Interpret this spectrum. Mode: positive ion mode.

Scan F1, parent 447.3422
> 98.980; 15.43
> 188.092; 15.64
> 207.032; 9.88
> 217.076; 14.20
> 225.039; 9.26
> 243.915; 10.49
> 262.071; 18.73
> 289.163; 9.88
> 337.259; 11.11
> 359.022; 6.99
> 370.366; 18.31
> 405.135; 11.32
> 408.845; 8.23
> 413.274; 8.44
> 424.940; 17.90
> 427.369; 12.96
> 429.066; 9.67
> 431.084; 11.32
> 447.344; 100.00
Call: Tentative composition C28H47O4+. This scan alone may not settle the call. Some main peaks are unassigned, so the spectrum may be mixed. It comes off at 550 s.

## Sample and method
Organism or sample type: Homo sapiens
Instrument: maXis
Preparation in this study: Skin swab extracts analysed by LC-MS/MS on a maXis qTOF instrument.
Material: skin swab extract
Study: skin swabs
Keywords: skin swabs, lesions
